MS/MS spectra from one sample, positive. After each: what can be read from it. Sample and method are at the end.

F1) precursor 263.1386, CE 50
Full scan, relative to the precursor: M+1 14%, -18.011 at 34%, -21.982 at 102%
61.9409:49 70.0650:999[C4H8N+ loss of C10H11NO3] 148.7997:49 228.4174:444
Result: Ion C14H19N2O3+, likely [M+H]+ of C14H18N2O3; structure open. This scan alone may not settle the call. Confidence 0.91. It comes off at 19.1 min.
Structure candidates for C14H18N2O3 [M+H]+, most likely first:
  Prolylyphenylalanine, O=C(O)C(Cc1ccccc1)NC(=O)C1CCCN1, p=0.29
  something else, p=0.71

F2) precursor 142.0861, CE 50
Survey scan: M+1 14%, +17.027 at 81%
70.0650:999[C4H8N+ loss of C3H4O2] 86.7899:121 96.0809:428[C6H10N+ loss of CH2O2] 142.0864:663[C7H12NO2+ precursor]
Result: The ion is C7H12NO2+. Confidence 1.00. It comes off at 19.1 min.
Structure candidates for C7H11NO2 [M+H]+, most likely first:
  CC1OC(=O)C2CCCN12, p=0.18
  something else, p=0.82

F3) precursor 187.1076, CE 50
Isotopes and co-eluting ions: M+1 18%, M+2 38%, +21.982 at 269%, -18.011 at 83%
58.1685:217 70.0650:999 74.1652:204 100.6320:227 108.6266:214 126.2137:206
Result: The ion is C8H15N2O3+. This scan alone may not settle the call. Much of the strong signal is not assigned to this ion. It comes off at 19.1 min.

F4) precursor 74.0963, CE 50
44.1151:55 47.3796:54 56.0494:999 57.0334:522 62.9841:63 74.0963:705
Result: Best ion formula, uncertain: C4H12N+. The spectrum may be mixed. It comes off at 19.1 min.

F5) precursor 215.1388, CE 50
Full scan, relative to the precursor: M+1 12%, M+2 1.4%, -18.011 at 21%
70.0650:999[C4H8N+ loss of C6H11NO3] 84.0441:21 132.0661:23 215.1396:21[C10H19N2O3+ precursor]
Result: Likely H-Pro-Val-OH, CC(C)C(NC(=O)C1CCCN1)C(=O)O or a close isomer (C10H18N2O3, [M+H]+). Confidence 0.78. It comes off at 19.1 min.
Structure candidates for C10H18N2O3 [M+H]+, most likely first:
  H-Pro-Val-OH, CC(C)C(NC(=O)C1CCCN1)C(=O)O, p=0.78
  something else, p=0.22

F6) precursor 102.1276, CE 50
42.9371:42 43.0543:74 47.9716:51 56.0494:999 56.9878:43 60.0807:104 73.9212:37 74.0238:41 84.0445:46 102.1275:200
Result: Ion C6H16N+, likely [M+H]+ of C6H15N; structure open. The spectrum may be mixed. It comes off at 19.1 min.

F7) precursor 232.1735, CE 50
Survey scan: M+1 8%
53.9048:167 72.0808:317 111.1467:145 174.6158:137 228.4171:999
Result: The ion is C11H23N2O3+. The selected precursor is its M+1 isotope peak. It comes off at 19.1 min.

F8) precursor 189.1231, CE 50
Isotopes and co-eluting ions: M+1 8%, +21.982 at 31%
44.0495:582[C2H6N+ loss of C6H11NO3] 72.0808:456[C4H10N+ loss of C4H7NO3] 86.0963:999[C5H12N+ loss of C3H5NO3] 120.0811:450 160.9818:395
Result: Ion C8H17N2O3+, likely [M+H]+ of C8H16N2O3; structure open. Confidence 0.90. It comes off at 19.1 min.

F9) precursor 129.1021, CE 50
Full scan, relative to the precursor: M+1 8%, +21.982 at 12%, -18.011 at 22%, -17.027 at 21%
55.0704:114 84.0445:163[C4H6NO+ loss of C2H7N] 84.0808:999[C5H10N+ loss of CH3NO] 106.0390:114 129.1026:207[C6H13N2O+ precursor]
Result: Ion C6H13N2O+, likely [M+H]+ of C6H12N2O; structure open. Confidence 0.83. It comes off at 19.1 min.
Structure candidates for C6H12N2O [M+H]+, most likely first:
  NC1CCCCNC1=O, p=0.35
  something else, p=0.65

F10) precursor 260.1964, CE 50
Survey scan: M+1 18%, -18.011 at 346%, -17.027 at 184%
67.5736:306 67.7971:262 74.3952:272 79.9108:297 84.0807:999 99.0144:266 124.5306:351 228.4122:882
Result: Best ion formula, uncertain: C12H26N3O3+. Much of the strong signal is not assigned to this ion. It comes off at 19.1 min.

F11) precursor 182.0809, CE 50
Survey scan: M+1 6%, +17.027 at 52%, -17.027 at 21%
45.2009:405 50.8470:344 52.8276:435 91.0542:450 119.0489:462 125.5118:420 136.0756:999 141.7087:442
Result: Ion C9H12NO3+, likely [M+H]+ of C9H11NO3; structure open. Much of the strong signal is not assigned to this ion. It comes off at 19.1 min.

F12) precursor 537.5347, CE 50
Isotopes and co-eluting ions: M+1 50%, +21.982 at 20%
61.9293:51 67.6367:61 88.4491:61 92.2253:64 103.8226:59 144.4339:57 228.4121:386 281.2950:109[C18H37N2+] 282.2791:999[C18H36NO+]
Result: The ion is C34H69N2O2+. Confidence 0.99. It comes off at 19.1 min.
Structure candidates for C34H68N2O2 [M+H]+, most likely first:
  N-[2-(hexadecanoylamino)ethyl]hexadecanamide, CCCCCCCCCCCCCCCC(=O)NCCNC(=O)CCCCCCCCCCCCCCC, p=0.47
  2-hexyl-N-[2-(2-hexyldecanoylamino)ethyl]decanamide, CCCCCCCCC(CCCCCC)C(=O)NCCNC(=O)C(CCCCCC)CCCCCCCC, p=0.09
  something else, p=0.44

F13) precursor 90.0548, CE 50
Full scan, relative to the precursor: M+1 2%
44.0494:999[C2H6N+ loss of CH2O2] 45.8485:33 90.0549:38[C3H8NO2+ precursor]
Result: Ion C3H8NO2+, likely [M+H]+ of C3H7NO2; structure open. This scan alone may not settle the call. Confidence 0.92. It comes off at 19.1 min.
Structure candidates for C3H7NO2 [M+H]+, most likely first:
  Alanine, CC(N)C(=O)O, p=0.46
  Sarcosine, CNCC(=O)O, p=0.12
  something else, p=0.42

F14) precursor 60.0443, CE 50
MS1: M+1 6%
42.0338:39[C2H4N+ loss of H2O] 43.0178:507[C2H3O+ loss of NH3] 44.0045:11 60.0443:999[C2H6NO+ precursor]
Result: The ion is C2H6NO+. Confidence 0.99. It comes off at 19.1 min.
Structure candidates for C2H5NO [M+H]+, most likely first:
  N-Methylformamide, CNC=O, p=0.05
  Aminoacetaldehyde, NCC=O, p=0.04
  Acetamide, CC(N)=O, p=0.04
  something else, p=0.87

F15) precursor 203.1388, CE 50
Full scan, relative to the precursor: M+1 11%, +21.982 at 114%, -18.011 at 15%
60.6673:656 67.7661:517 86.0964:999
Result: The ion is C9H19N2O3+. This scan alone may not settle the call. Much of the strong signal is not assigned to this ion. It comes off at 19.1 min.

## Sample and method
Organism or sample type: Escherichia coli
MS platform: Thermo Orbitrap Exploris 240
Dose: 4x MIC
Strain: clinical isolate
Time: 4 h
Material: culture supernatant
Project: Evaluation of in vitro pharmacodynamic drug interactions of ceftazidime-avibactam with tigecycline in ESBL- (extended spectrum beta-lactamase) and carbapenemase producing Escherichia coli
